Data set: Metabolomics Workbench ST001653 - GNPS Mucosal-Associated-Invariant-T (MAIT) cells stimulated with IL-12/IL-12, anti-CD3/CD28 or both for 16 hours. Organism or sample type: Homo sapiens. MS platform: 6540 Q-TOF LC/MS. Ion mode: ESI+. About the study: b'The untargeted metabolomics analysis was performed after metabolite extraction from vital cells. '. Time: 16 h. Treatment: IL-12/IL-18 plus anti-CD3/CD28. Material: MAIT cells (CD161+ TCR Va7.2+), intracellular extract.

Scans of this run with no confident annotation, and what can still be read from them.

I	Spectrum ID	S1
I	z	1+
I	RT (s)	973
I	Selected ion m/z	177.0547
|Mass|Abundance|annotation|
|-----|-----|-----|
|87.0093|385||
|93.0341|999|C6H5O+ (C4H4O2 lost)|
|93.0760|69||
|121.0282|94|C7H5O2+ (C3H4O lost)|
|121.0876|389||
|137.0573|44||
|137.0990|179||
|137.1769|101||
|149.0237|463|C8H5O3+ (C2H4 lost)|
|150.0248|205||
|163.1357|108||
//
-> C10H9O3+; most likely C10H8O3 as [M+H]+. No structure assigned.
Candidates, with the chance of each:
  0.18 Monoethyl phthalate, CCOC(=O)c1ccccc1C(=O)O as [M+H-H2O]+
  0.03 3-methylchromene-2,4-dione, CC1C(=O)Oc2ccccc2C1=O as [M+H]+
  0.79 not listed

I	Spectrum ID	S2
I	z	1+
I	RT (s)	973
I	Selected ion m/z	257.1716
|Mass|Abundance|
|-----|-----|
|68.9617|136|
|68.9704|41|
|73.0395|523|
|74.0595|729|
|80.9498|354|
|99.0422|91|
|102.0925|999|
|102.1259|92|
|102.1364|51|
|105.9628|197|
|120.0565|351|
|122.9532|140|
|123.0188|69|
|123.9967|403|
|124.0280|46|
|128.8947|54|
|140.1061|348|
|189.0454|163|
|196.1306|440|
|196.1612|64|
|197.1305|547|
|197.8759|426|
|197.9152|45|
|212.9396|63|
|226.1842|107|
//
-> Unknown.

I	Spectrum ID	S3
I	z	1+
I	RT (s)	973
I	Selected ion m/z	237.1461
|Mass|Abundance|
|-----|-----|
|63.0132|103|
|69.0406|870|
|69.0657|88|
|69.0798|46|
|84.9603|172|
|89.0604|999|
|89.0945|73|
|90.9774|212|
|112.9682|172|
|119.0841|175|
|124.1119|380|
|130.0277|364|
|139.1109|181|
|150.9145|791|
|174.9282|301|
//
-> Fragments with one fitting formula: 89.0604 C4H9O2+.

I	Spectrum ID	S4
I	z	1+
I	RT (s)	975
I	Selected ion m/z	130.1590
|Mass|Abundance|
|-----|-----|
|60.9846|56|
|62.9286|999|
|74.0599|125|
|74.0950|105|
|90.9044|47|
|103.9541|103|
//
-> Ion formula probably C8H20N+. Much of the strong signal is not assigned to this ion.

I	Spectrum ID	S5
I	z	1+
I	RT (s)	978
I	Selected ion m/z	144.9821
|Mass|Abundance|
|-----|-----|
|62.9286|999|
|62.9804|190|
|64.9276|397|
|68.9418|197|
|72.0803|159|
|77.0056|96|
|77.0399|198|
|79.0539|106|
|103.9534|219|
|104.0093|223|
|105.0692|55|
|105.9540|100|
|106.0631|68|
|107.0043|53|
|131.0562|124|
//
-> Likely inorganic or metal-containing ion.

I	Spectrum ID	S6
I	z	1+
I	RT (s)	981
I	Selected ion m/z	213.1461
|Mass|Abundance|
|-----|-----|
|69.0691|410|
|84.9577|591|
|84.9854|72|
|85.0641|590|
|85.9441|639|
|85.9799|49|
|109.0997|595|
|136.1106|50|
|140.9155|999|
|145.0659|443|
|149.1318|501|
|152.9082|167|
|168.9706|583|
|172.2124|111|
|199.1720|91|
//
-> Fragments with one fitting formula: 149.1318 C11H17+, 69.0691 C5H9+.

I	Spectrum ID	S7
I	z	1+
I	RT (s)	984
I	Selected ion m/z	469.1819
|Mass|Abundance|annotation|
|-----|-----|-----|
|70.0630|13||
|102.0909|11||
|123.0420|11|C5H8NaO2+|
|129.9580|24||
|133.0645|121|C9H9O+|
|151.0762|13|C9H11O2+|
|169.0440|11||
|173.0584|12||
|195.0954|16||
|204.1557|10||
|211.0925|12||
|234.8438|20||
|263.1592|13||
|279.1246|25||
|280.1221|15||
|282.8904|17||
|283.0899|12||
|290.2451|10||
|319.1140|120|C15H20NaO6+|
|320.1133|21||
|325.1375|12||
|335.1788|28||
|391.1511|8|C22H24NaO5+ (C2H6O3 lost)|
|433.2184|10||
|439.1941|10||
|451.1665|9||
|456.2130|9||
|469.1830|999|C24H30NaO8+ (precursor)|
//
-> Ion formula probably C24H30NaO8+. A better scan would help confirm this.

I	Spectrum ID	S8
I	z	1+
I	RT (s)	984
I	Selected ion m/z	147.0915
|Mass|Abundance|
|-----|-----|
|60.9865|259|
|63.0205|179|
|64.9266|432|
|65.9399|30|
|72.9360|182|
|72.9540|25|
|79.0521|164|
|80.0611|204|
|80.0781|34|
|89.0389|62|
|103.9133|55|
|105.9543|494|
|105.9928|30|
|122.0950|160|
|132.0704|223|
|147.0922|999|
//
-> Ion formula probably C9H11N2+. A better scan would help confirm this. Much of the strong signal is not assigned to this ion.

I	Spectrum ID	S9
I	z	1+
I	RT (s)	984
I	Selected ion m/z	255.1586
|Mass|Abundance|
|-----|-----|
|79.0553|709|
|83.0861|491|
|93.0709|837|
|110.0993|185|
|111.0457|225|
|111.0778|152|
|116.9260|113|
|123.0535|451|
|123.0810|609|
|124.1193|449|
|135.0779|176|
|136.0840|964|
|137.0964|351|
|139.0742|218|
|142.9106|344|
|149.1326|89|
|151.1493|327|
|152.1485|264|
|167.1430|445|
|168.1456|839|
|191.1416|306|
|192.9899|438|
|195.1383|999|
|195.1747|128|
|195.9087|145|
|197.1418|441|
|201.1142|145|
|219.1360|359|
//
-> Ion formula probably C14H23O4+.

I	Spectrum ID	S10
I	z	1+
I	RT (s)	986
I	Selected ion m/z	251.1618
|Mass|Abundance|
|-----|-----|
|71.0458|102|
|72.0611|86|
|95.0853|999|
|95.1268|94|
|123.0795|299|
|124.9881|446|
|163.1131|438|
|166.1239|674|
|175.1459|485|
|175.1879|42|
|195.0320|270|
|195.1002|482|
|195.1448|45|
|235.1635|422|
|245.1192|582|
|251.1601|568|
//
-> Neutral losses: C4H8 to 195.1002. Fragments with one fitting formula: 95.0853 C7H11+.

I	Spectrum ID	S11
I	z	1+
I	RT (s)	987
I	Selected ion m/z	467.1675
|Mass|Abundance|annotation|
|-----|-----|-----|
|80.9479|212||
|82.9442|138||
|99.0448|78|C5H7O2+|
|129.0522|81|C4H10NaO3+|
|133.0648|562|C9H9O+|
|173.0587|91|C11H9O2+|
|192.0723|141||
|218.9218|67||
|218.9555|211||
|243.0247|93||
|265.1429|135|C15H21O4+|
|275.1233|75||
|293.1276|85||
|301.1043|165|C15H18NaO5+|
|319.1152|999|C15H20NaO6+|
|320.1178|450||
|326.8064|78||
|332.8706|77||
|337.8684|94||
|379.2510|112||
|393.8951|84||
|405.2433|79||
|409.2208|124||
|411.1627|70||
|435.2688|66||
|451.1649|160||
|452.1753|94||
|467.1648|884|C24H28NaO8+ (precursor)|
//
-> Ion formula probably C24H28NaO8+.

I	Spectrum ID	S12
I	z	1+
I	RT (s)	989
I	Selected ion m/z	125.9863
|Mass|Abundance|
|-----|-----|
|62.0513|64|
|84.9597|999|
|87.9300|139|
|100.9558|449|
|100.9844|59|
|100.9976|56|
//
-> Likely inorganic or metal-containing ion.

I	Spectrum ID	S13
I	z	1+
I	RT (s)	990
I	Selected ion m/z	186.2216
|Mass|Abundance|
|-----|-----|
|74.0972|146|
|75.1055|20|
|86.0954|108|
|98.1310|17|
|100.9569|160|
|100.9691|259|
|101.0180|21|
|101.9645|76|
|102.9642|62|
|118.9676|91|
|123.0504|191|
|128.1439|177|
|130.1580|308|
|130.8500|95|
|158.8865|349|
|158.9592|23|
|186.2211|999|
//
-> The ion is C12H28N+.

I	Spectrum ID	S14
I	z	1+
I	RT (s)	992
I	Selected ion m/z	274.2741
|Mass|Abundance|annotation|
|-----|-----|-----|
|62.0182|10||
|70.0649|26|C4H8N+|
|71.0852|33|C5H11+|
|85.0991|52||
|88.0758|242|C4H10NO+|
|88.1161|16||
|89.0588|88||
|92.9487|72||
|93.0692|36|C7H9+|
|94.9731|38||
|106.0856|126|C4H12NO2+|
|113.9059|52||
|120.0903|49||
|124.0887|27||
|136.0902|34||
|143.0842|47||
|148.9082|47||
|185.9159|23||
|195.1357|22||
|233.0654|75||
|233.0954|14||
|244.1615|35||
|256.2625|101|C16H34NO+ (H2O lost)|
|257.8340|11||
|274.2742|999|C16H36NO2+ (precursor)|
//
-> The ion is C16H36NO2+.
Candidates, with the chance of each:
  0.30 Palmitic acid, CCCCCCCCCCCCCCCC(=O)O as [M+NH4]+
  0.17 Lauryldiethanolamine, CCCCCCCCCCCCN(CCO)CCO as [M+H]+
  0.03 Methyl pentadecanoate, CCCCCCCCCCCCCCC(=O)OC as [M+NH4]+
  0.50 not listed

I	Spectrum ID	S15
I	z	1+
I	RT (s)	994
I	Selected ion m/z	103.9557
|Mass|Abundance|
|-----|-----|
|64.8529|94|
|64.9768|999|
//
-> Likely inorganic or metal-containing ion. A better scan would help confirm this.

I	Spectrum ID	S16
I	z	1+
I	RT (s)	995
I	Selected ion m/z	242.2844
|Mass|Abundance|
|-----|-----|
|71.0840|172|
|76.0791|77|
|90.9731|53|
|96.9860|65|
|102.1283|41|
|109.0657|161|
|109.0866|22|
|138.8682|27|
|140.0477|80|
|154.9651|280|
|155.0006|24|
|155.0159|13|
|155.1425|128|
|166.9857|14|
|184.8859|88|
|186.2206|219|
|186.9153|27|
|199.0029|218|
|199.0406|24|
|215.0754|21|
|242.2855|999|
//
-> Ion formula probably C16H36N+.

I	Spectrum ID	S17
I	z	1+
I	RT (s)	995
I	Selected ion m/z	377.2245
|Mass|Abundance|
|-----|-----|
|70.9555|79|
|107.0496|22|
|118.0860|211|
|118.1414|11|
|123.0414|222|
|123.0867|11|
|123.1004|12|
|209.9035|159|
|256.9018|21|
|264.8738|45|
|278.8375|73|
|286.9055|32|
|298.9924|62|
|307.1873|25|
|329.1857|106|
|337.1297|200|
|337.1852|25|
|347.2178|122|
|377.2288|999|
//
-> Fragments with one fitting formula: 118.0860 C5H12NO2+, 107.0496 C7H7O+.

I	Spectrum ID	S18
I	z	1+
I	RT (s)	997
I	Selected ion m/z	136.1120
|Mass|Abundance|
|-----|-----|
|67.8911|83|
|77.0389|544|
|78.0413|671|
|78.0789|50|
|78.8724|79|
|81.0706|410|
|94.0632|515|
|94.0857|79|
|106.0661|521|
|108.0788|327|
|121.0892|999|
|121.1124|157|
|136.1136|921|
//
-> Neutral losses: C3H9N to 77.0389. Fragments with one fitting formula: 81.0706 C6H9+, 77.0389 C6H5+.

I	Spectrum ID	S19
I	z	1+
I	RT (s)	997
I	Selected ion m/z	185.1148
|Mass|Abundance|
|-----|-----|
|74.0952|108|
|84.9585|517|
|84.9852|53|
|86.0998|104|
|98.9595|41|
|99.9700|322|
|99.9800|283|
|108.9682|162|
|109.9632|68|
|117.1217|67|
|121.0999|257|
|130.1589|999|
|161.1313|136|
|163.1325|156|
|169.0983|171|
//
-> Neutral losses: CH2O2 + H2O to 121.0999.
